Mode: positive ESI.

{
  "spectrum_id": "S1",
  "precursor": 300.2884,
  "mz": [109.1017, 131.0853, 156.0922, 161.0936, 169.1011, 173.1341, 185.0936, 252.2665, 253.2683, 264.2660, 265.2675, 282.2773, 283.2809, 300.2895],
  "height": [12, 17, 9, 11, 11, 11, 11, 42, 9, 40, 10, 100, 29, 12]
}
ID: Precursor loses H2O to 282.2773. Formula: undetermined. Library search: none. RT = 5.6 min

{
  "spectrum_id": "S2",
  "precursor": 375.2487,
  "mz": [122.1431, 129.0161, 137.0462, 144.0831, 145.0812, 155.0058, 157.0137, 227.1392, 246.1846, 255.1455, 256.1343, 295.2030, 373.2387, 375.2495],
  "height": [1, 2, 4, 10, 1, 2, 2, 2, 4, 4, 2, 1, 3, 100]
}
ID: Fragments with one fitting formula: 157.0137 C6H5O5+, 137.0462 C5H5N4O+. Formula: undetermined. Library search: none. RT = 6.4 min

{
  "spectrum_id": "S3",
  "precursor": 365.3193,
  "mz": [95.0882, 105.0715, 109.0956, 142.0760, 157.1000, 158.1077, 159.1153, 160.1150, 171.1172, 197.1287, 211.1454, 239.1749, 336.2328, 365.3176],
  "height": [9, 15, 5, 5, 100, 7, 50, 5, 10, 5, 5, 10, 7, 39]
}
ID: Tentative composition C27H41+. This scan alone may not settle the call. RT = 7.1 min

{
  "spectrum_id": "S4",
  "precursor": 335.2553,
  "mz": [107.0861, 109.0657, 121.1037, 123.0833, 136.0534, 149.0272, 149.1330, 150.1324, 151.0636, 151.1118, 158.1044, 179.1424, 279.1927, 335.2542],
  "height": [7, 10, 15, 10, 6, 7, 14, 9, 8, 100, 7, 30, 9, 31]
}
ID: Fragments with one fitting formula: 107.0861 C8H11+. Formula: undetermined. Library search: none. RT = 7.0 min

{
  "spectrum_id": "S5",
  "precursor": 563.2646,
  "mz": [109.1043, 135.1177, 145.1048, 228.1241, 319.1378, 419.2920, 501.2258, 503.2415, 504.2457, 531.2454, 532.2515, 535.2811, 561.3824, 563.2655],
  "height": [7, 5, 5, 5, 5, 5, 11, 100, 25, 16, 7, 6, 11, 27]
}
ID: Tentative composition C33H39O8+. RT = 8.2 min.
Structure candidates for C33H38O8 [M+H]+, most likely first: Shizukaol E, COC(=O)C(C)=C1C(=O)C(O)C2(C)C3=C(CC4C5(OC(=O)C(C)=C5CC5C(COC(C)=O)C6CC6C54C)C13)C1CC12 0.33; none of these 0.67
Assigned peaks: 135.1177: C10H15+; 319.1378: C14H23O8+; 501.2258: C31H33O6+; 503.2415: C31H35O6+; 563.2655: C33H39O8+ (precursor)

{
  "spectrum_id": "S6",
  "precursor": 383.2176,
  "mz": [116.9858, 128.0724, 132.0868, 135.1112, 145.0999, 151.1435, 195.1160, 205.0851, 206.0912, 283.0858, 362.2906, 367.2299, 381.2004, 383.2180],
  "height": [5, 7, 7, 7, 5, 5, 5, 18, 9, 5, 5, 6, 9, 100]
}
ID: Formula: undetermined. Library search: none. RT = 5.8 min

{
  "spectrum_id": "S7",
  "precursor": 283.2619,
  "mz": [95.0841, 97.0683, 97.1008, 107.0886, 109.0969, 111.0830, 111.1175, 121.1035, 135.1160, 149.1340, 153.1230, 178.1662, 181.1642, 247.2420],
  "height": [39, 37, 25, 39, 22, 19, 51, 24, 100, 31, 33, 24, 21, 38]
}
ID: Fragments with one fitting formula: 111.1175 C8H15+, 97.1008 C7H13+. Formula: undetermined. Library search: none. RT = 6.5 min

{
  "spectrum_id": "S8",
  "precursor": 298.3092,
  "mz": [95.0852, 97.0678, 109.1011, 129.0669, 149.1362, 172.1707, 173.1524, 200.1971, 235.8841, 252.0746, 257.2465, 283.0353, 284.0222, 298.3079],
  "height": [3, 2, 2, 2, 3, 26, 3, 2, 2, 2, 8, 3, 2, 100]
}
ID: Fragments with one fitting formula: 95.0852 C7H11+. Formula: undetermined. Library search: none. RT = 7.7 min

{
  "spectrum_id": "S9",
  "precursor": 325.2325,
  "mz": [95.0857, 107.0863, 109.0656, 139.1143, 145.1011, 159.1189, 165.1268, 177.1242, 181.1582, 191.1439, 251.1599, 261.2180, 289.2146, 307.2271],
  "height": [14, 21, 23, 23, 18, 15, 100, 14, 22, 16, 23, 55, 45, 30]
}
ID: Fragments with one fitting formula: 95.0857 C7H11+. Formula: undetermined. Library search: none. RT = 5.9 min

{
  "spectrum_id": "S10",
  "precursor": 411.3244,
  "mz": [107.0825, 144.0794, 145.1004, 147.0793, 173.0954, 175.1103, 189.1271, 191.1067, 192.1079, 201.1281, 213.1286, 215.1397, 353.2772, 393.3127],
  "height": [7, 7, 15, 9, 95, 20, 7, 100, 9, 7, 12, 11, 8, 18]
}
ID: Precursor loses H2O to 393.3127. Formula: undetermined. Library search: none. RT = 7.7 min

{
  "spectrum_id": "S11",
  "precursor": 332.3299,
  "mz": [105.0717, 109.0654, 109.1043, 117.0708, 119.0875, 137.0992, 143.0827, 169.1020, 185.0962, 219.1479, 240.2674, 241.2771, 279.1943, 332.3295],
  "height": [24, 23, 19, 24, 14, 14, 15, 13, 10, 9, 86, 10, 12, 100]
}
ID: Ion formula C23H42N+; adduct and structure open. This scan alone may not settle the call. RT = 6.5 min

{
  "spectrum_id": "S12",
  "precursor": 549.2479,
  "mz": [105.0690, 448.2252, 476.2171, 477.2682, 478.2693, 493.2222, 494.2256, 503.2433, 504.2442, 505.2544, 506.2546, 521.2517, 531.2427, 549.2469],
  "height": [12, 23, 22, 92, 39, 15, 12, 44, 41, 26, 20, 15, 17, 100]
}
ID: Tentative composition C33H33N4O4+. This scan alone may not settle the call. RT = 7.7 min

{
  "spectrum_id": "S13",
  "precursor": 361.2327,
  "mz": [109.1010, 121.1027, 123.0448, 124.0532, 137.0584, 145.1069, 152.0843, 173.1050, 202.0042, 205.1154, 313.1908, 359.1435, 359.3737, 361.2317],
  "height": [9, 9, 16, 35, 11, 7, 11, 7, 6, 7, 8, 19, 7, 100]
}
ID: Fragments with one fitting formula: 123.0448 C7H7O2+, 109.1010 C8H13+. Formula: undetermined. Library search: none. RT = 6.7 min

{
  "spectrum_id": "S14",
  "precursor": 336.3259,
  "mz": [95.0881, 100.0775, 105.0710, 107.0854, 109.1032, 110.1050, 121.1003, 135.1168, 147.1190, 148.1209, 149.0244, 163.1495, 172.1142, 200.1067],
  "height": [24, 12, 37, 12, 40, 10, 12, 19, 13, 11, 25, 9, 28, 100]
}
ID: Fragments with one fitting formula: 135.1168 C10H15+, 107.0854 C8H11+. Formula: undetermined. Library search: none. RT = 6.9 min

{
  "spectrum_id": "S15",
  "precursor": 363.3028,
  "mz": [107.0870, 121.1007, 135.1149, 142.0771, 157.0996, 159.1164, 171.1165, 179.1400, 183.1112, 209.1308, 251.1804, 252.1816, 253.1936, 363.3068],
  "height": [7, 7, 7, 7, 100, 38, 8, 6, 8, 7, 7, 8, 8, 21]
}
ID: Fragments with one fitting formula: 171.1165 C13H15+, 159.1164 C12H15+, 121.1007 C9H13+. Formula: undetermined. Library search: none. RT = 6.9 min

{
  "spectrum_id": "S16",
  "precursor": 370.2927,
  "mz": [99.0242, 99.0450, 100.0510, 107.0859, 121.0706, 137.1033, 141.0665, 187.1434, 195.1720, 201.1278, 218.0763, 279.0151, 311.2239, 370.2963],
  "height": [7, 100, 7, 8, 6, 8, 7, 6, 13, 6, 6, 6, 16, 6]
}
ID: Fragments with one fitting formula: 141.0665 C6H9N2O2+, 107.0859 C8H11+. Formula: undetermined. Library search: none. RT = 5.7 min

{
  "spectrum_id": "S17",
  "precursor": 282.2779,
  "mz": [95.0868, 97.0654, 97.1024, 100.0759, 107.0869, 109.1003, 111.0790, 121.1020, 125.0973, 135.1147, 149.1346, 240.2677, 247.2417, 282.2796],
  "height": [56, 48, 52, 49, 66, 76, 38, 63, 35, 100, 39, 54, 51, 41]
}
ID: Precursor loses H2O + NH3 to 247.2417, C2H2O to 240.2677. Fragments with one fitting formula: 100.0759 C5H10NO+, 97.0654 C6H9O+. Formula: undetermined. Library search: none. RT = 7.3 min

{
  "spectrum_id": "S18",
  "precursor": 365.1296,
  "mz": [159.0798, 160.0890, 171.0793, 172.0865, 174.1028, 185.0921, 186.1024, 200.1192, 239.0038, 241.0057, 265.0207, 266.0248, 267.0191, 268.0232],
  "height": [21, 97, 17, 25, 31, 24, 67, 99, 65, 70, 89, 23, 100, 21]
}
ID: Fragments with one fitting formula: 174.1028 C10H12N3+. Formula: undetermined. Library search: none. RT = 7.4 min

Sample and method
Organism listed for the study: Coral
Mass spectrometer: Q Exactive
Title: Coral Organelles
Repository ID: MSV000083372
